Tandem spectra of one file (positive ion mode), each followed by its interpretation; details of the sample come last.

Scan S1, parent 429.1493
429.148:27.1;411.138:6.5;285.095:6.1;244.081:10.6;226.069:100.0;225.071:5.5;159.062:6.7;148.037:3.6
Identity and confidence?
Best ion formula, uncertain: C17H22N6NaO6+. Another ion of the same compound would help confirm this. Elutes at 2.0 min.
Fragment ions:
- 429.148: C17H22N6NaO6+ (precursor)
- 285.095: C9H13N6O5+ (C8H9NaO lost)
- 244.081: C9H11N5NaO2+ (C8H11NO4 lost)
- 226.069: C8H13NNaO5+

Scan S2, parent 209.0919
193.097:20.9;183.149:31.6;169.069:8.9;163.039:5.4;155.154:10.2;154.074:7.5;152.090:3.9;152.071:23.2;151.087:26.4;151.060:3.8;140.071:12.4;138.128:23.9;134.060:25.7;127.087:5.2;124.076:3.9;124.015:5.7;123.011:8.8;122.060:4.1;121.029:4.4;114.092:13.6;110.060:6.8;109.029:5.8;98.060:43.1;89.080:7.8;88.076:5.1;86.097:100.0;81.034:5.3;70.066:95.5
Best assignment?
Best ion formula, uncertain: C10H13N2O3+. Elutes at 2.0 min.
Fragment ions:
- 163.039: C9H7O3+ (CH6N2 lost)
- 152.071: C8H10NO2+ (C2H3NO lost)
- 151.087: C8H11N2O+ (C2H2O2 lost)
- 140.071: C7H10NO2+ (C3H3NO lost)
- 134.060: C8H8NO+ (C2H5NO2 lost)
- 127.087: C6H11N2O+ (C4H2O2 lost)
- 122.060: C7H8NO+ (C3H5NO2 lost)
- 121.029: C7H5O2+ (C3H8N2O lost)
- 110.060: C6H8NO+ (C4H5NO2 lost)
- 109.029: C6H5O2+ (C4H8N2O lost)
- 98.060: C5H8NO+ (C5H5NO2 lost)
- 88.076: C4H10NO+ (C6H3NO2 lost)
- 81.034: C5H5O+ (C5H8N2O2 lost)
- 70.066: C4H8N+ (C6H5NO3 lost)

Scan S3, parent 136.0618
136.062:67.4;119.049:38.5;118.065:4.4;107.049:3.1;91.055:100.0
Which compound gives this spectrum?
Ion formula C5H6N5+; adduct and structure open. Much of the strong signal is not assigned to this ion. Elutes at 2.0 min.

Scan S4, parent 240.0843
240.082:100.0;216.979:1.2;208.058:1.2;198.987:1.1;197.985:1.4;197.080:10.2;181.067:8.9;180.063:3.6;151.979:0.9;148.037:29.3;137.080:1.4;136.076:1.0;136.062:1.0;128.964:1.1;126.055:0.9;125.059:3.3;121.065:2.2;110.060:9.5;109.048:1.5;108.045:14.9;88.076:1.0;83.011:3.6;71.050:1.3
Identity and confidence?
Losses from the precursor: HNCO to 197.080, C2H4O2 to 180.063. Small ions: 110.060 C6H8NO+. Elutes at 2.1 min.

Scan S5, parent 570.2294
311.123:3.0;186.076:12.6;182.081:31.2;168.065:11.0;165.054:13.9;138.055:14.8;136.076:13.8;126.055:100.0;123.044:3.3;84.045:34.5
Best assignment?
Best ion formula, uncertain: C25H36N3O12+. Elutes at 2.1 min.
Fragment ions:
- 186.076: C8H12NO4+
- 182.081: C9H12NO3+
- 168.065: C8H10NO3+
- 165.054: C9H9O3+
- 138.055: C7H8NO2+
- 136.076: C8H10NO+
- 126.055: C6H8NO2+
- 84.045: C4H6NO+

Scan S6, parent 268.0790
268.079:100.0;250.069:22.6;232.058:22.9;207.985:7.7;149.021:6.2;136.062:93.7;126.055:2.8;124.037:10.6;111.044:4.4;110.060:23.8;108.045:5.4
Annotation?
Best ion formula, uncertain: C10H15NNaO6+. Another ion of the same compound would help confirm this. Elutes at 2.1 min.

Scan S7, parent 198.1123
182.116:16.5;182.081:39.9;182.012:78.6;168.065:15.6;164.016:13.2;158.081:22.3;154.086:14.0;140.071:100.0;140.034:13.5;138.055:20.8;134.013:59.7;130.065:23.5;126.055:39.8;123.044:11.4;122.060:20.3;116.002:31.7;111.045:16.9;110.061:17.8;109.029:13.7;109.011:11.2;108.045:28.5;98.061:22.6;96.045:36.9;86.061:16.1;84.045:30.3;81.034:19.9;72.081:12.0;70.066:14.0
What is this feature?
Ion C10H16NO3+, likely [M+H]+ of C10H15NO3; structure open. Elutes at 2.2 min.
Fragment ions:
- 182.081: C9H12NO3+ (CH4 lost)
- 168.065: C8H10NO3+ (C2H6 lost)
- 158.081: C7H12NO3+ (C3H4 lost)
- 154.086: C8H12NO2+ (C2H4O lost)
- 140.071: C7H10NO2+ (C3H6O lost)
- 140.034: C6H6NO3+ (C4H10 lost)
- 138.055: C7H8NO2+ (C3H8O lost)
- 130.065: C9H8N+ (CH8O3 lost)
- 126.055: C6H8NO2+ (C4H8O lost)
- 123.044: C7H7O2+ (C3H9NO lost)
- 122.060: C7H8NO+ (C3H8O2 lost)
- 111.045: C6H7O2+ (C4H9NO lost)
- 110.061: C6H8NO+ (C4H8O2 lost)
- 109.029: C6H5O2+ (C4H11NO lost)
- 108.045: C6H6NO+ (C4H10O2 lost)
- 98.061: C5H8NO+ (C5H8O2 lost)
- 96.045: C5H6NO+ (C5H10O2 lost)
- 86.061: C4H8NO+ (C6H8O2 lost)
- 84.045: C4H6NO+ (C6H10O2 lost)
- 81.034: C5H5O+ (C5H11NO2 lost)
- 72.081: C4H10N+ (C6H6O3 lost)
- 70.066: C4H8N+ (C6H8O3 lost)

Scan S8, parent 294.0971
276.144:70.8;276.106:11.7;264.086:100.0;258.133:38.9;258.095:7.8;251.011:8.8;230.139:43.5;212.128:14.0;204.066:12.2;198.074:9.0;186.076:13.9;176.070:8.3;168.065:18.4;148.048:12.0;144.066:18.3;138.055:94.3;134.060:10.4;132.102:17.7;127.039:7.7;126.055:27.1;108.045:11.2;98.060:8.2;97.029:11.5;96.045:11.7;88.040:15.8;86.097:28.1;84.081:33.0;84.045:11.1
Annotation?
Best ion formula, uncertain: C14H16NO6+. Elutes at 2.2 min.
Fragment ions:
- 264.086: C13H14NO5+ (CH2O lost)
- 204.066: C11H10NO3+ (C3H6O3 lost)
- 186.076: C8H12NO4+ (C6H4O2 lost)
- 176.070: C10H10NO2+ (C4H6O4 lost)
- 168.065: C8H10NO3+ (C6H6O3 lost)
- 144.066: C6H10NO3+ (C8H6O3 lost)
- 138.055: C7H8NO2+ (C7H8O4 lost)
- 134.060: C8H8NO+ (C6H8O5 lost)
- 127.039: C6H7O3+ (C8H9NO3 lost)
- 126.055: C6H8NO2+ (C8H8O4 lost)
- 108.045: C6H6NO+ (C8H10O5 lost)
- 98.060: C5H8NO+ (C9H8O5 lost)
- 97.029: C5H5O2+ (C9H11NO4 lost)
- 96.045: C5H6NO+ (C9H10O5 lost)
- 88.040: C3H6NO2+
- 84.081: C5H10N+
- 84.045: C4H6NO+

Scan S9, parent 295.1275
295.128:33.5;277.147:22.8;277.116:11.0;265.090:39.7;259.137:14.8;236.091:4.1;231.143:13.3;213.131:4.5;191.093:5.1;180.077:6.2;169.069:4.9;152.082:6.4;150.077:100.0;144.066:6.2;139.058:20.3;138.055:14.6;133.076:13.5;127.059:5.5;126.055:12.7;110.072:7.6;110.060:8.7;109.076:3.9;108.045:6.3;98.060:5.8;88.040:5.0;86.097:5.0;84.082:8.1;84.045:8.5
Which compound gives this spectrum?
Losses from the precursor: C6H10O5 to 133.076. Small ions: 152.082 C7H10N3O+, 150.077 C6H8N5+, 144.066 C6H10NO3+, 138.055 C7H8NO2+, 133.076 C8H9N2+, 126.055 C6H8NO2+, 110.072 C5H8N3+, 110.060 C6H8NO+, 108.045 C6H6NO+, 98.060 C5H8NO+, 88.040 C3H6NO2+, 86.097 C5H12N+, 84.045 C4H6NO+. Elutes at 2.2 min.

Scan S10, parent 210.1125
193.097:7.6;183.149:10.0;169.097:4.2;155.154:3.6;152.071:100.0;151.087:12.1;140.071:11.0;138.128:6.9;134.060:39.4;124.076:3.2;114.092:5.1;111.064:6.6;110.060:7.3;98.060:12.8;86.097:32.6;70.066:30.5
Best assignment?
Ion C11H16NO3+, likely [M+H]+ of C11H15NO3; structure open. Elutes at 2.3 min.
Fragment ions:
- 152.071: C8H10NO2+ (C3H6O lost)
- 140.071: C7H10NO2+ (C4H6O lost)
- 138.128: C9H16N+ (C2O3 lost)
- 134.060: C8H8NO+ (C3H8O2 lost)
- 114.092: C6H12NO+ (C5H4O2 lost)
- 110.060: C6H8NO+ (C5H8O2 lost)
- 98.060: C5H8NO+ (C6H8O2 lost)
- 86.097: C5H12N+ (C6H4O3 lost)
- 70.066: C4H8N+ (C7H8O3 lost)

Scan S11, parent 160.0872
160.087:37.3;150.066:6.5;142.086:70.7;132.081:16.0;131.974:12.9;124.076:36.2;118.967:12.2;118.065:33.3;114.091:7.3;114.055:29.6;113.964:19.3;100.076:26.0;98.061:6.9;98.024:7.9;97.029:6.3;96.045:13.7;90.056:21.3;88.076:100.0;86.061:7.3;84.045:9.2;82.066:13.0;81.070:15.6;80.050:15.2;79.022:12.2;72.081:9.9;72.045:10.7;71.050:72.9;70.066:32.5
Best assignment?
Small ions: 132.081 C9H10N+, 118.065 C8H8N+, 81.070 C6H9+, 80.050 C5H6N+. Elutes at 2.3 min.

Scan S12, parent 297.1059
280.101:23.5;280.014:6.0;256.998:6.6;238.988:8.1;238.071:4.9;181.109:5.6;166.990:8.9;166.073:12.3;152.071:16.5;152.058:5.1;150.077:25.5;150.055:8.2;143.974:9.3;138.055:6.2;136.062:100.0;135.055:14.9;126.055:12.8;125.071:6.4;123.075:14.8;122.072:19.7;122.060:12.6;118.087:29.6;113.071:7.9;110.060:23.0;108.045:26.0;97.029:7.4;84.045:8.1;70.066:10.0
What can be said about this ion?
Small ions: 166.073 C6H8N5O+, 152.071 C8H10NO2+, 150.077 C6H8N5+, 138.055 C7H8NO2+, 136.062 C5H6N5+, 126.055 C6H8NO2+, 125.071 C6H9N2O+, 122.072 C6H8N3+, 122.060 C7H8NO+, 118.087 C5H12NO2+, 113.071 C5H9N2O+, 110.060 C6H8NO+, 108.045 C6H6NO+, 97.029 C5H5O2+, 84.045 C4H6NO+. Elutes at 2.3 min.

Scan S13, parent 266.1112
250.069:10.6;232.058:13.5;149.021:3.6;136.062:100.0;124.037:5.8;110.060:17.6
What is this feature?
Small ions: 136.062 C5H6N5+, 110.060 C6H8NO+. Elutes at 2.3 min.

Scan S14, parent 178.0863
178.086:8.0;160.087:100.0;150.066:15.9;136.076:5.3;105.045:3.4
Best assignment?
Best ion formula, uncertain: C10H12NO2+. Another ion of the same compound would help confirm this. Much of the strong signal is not assigned to this ion. Elutes at 2.3 min.

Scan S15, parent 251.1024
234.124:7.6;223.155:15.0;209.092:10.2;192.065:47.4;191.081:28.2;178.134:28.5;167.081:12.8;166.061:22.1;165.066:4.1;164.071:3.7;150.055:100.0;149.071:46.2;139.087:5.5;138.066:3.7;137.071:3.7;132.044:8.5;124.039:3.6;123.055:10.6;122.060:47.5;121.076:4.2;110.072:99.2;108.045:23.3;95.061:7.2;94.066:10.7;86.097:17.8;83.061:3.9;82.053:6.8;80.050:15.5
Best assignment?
Ion C12H15N2O4+, likely [M+H]+ of C12H14N2O4; structure open. Elutes at 2.4 min.
Fragment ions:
- 209.092: C10H13N2O3+ (C2H2O lost)
- 192.065: C10H10NO3+ (C2H5NO lost)
- 191.081: C10H11N2O2+ (C2H4O2 lost)
- 167.081: C8H11N2O2+ (C4H4O2 lost)
- 165.066: C8H9N2O2+ (C4H6O2 lost)
- 150.055: C8H8NO2+ (C4H7NO2 lost)
- 149.071: C8H9N2O+ (C4H6O3 lost)
- 139.087: C7H11N2O+ (C5H4O3 lost)
- 132.044: C8H6NO+ (C4H9NO3 lost)
- 123.055: C6H7N2O+ (C6H8O3 lost)
- 122.060: C7H8NO+ (C5H7NO3 lost)
- 121.076: C7H9N2+ (C5H6O4 lost)
- 108.045: C6H6NO+ (C6H9NO3 lost)
- 95.061: C5H7N2+ (C7H8O4 lost)
- 94.066: C6H8N+ (C6H7NO4 lost)
- 80.050: C5H6N+ (C7H9NO4 lost)

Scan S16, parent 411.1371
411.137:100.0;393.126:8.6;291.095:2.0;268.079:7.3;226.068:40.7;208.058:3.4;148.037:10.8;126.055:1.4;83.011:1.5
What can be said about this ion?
Tentative formulas, best first: C16H24N2NaO9+ (100% of fragment height). Losses from the precursor: H2O to 393.126. Elutes at 2.4 min.

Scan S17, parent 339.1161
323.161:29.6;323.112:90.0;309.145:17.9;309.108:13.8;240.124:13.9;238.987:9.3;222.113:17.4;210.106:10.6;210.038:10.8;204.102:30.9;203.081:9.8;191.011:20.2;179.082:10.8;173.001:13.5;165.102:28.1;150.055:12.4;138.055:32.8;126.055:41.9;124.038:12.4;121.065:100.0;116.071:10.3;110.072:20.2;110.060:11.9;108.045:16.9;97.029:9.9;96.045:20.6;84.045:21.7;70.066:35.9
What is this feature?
Small ions: 165.102 C9H13N2O+, 138.055 C7H8NO2+, 126.055 C6H8NO2+, 121.065 C8H9O+, 116.071 C5H10NO2+, 110.072 C5H8N3+, 110.060 C6H8NO+, 108.045 C6H6NO+, 97.029 C5H5O2+, 96.045 C5H6NO+, 84.045 C4H6NO+. Elutes at 2.5 min.

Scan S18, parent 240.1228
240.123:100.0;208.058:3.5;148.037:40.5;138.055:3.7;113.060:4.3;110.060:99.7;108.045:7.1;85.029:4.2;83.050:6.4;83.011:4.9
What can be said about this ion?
Ion C12H18NO4+, likely [M+H]+ of C12H17NO4; structure open. Elutes at 2.5 min.
Fragment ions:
- 240.123: C12H18NO4+ (precursor)
- 113.060: C6H9O2+ (C6H9NO2 lost)
- 110.060: C6H8NO+ (C6H10O3 lost)
- 108.045: C6H6NO+ (C6H12O3 lost)
- 85.029: C4H5O2+ (C8H13NO2 lost)
- 83.050: C5H7O+ (C7H11NO3 lost)

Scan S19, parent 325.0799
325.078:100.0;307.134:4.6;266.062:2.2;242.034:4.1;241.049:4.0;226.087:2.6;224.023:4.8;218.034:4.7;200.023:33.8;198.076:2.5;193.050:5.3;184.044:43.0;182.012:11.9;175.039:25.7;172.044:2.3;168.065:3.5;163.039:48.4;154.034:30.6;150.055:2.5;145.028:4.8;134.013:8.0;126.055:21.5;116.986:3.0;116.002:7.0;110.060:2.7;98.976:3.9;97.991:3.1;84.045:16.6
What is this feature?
Small ions: 150.055 C8H8NO2+, 126.055 C6H8NO2+, 110.060 C6H8NO+, 84.045 C4H6NO+. Elutes at 2.5 min.

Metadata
Instrument: Q Exactive
Study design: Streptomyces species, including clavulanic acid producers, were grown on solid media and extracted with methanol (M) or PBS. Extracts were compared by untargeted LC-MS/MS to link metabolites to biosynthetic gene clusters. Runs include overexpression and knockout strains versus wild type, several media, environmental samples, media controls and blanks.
Run type: medium control
Medium: YMS
Extract: methanol
Data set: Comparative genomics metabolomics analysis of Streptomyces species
